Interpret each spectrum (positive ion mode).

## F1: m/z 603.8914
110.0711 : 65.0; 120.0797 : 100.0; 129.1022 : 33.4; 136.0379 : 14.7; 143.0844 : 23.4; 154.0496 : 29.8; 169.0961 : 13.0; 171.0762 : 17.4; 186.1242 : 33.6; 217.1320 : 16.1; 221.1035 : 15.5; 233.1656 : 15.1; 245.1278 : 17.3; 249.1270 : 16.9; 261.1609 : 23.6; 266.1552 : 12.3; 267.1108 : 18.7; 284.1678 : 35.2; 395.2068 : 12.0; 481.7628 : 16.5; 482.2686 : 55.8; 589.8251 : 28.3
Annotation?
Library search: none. Formula: undetermined. Small ions: 171.0762 C7H11N2O3+, 154.0496 C7H8NO3+, 129.1022 C6H13N2O+, 110.0711 C5H8N3+. Eluted at 272 s.

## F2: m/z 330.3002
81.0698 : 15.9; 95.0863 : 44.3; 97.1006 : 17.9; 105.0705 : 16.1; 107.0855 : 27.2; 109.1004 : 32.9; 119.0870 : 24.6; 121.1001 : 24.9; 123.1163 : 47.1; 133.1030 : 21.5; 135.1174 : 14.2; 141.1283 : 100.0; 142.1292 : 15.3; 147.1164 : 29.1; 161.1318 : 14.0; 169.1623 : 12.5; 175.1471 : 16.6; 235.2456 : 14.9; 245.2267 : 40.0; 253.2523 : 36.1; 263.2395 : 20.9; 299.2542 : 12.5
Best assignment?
C19H40NO3+; most likely C19H36O3 as [M+NH4]+. No structure assigned. Likely class: Fatty Acyls. Estimated probability 0.90. Eluted at 489 s.
Peak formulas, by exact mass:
  81.0698 C6H9+
  95.0863 C7H11+
  97.1006 C7H13+
  105.0705 C8H9+
  107.0855 C8H11+
  109.1004 C8H13+
  123.1163 C9H15+
  135.1174 C10H15+
  141.1283 C9H17O+
  147.1164 C11H15+
  161.1318 C12H17+
  245.2267 C18H29+
  253.2523 C17H33O+

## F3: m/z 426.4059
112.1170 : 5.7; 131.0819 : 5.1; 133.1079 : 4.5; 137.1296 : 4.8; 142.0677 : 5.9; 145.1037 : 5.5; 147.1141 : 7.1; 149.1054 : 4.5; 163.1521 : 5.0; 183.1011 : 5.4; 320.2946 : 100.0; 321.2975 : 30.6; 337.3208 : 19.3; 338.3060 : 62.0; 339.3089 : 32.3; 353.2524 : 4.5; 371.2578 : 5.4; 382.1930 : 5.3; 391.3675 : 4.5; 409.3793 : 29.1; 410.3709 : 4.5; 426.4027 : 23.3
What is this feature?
C25H52N3O2+; most likely C25H51N3O2 as [M+H]+. No structure assigned. Some main peaks are unassigned, so the spectrum may be mixed. Eluted at 286 s.

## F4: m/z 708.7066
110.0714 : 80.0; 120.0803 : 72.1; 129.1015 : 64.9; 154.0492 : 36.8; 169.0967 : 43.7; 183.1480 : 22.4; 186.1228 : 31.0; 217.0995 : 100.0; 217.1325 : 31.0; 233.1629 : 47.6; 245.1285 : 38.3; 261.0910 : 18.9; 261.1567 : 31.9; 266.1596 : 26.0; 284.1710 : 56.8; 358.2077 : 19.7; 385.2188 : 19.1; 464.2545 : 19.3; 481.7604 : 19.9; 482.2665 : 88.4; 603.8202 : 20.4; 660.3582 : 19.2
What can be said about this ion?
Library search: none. Formula: undetermined. Small ions: 120.0803 C8H10N+, 110.0714 C5H8N3+. Eluted at 279 s.

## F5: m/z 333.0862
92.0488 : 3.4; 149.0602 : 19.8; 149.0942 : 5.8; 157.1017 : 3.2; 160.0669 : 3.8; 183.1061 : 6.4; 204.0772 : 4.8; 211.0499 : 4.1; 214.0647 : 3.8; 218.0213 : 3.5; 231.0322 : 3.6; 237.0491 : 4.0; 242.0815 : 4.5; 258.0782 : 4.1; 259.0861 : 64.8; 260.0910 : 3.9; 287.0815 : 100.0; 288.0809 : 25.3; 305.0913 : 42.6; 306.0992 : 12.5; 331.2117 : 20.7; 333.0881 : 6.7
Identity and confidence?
Best ion formula, uncertain: C19H13N2O4+. Estimated probability 0.51. Eluted at 302 s.
Candidates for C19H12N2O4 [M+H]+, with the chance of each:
  O=C(O)C1=C2C(O)=Nc3cccc(c32)C2(C1)C(O)=Nc1ccccc12 18%
  O=C(O)c1c2[nH]c3ccc(O)cc3c2cc2[nH]c3ccc(O)cc3c12 4%
  something else 78%
Peak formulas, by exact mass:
  211.0499 C12H7N2O2+
  259.0861 C17H11N2O+
  287.0815 C18H11N2O2+
  305.0913 C18H13N2O3+
  333.0881 C19H13N2O4+ precursor

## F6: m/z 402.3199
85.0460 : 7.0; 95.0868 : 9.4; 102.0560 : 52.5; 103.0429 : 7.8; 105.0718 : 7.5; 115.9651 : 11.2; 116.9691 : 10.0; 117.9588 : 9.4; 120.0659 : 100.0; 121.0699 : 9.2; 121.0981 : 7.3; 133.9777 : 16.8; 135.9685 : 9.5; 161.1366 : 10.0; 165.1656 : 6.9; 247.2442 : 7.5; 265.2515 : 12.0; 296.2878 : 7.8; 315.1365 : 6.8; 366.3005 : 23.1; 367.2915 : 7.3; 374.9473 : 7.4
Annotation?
Best ion formula, uncertain: C22H44NO5+. Likely class: Carboxylic acids and derivatives. Estimated probability 0.80. Eluted at 378 s.
Peak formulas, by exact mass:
  120.0659 C4H10NO3+
  265.2515 C18H33O+
  366.3005 C22H40NO3+

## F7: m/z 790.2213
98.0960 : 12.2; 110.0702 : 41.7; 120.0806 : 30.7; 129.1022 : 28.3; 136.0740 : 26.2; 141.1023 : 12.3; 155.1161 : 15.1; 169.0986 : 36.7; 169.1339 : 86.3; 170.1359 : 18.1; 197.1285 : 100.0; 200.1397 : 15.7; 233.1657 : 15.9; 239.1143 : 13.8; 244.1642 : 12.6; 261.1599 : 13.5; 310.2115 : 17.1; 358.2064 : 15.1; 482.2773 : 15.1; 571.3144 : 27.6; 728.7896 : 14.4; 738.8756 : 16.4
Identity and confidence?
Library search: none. Formula: undetermined. Small ions: 169.1339 C9H17N2O+, 141.1023 C7H13N2O+, 129.1022 C6H13N2O+, 120.0806 C8H10N+, 98.0960 C6H12N+. Eluted at 288 s.

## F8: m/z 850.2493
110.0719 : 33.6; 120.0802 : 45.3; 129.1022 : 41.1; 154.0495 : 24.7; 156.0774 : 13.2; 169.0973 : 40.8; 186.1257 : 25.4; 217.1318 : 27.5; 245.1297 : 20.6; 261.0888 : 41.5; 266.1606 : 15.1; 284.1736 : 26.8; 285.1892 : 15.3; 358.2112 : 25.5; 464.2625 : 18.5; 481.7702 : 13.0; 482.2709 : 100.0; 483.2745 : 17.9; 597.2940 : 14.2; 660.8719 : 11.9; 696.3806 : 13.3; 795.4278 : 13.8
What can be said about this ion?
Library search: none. Formula: undetermined. Small ions: 169.0973 C8H13N2O2+, 154.0495 C7H8NO3+, 129.1022 C6H13N2O+, 120.0802 C8H10N+. Eluted at 275 s.

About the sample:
Sample origin: Mus musculus
Instrument: impact
Sample metadata: extract: methanol-water (1:1); material: caecum tissue; method: C18 RP-UHPLC, Bruker Maxis Impact, positive ESI; health: healthy
Project: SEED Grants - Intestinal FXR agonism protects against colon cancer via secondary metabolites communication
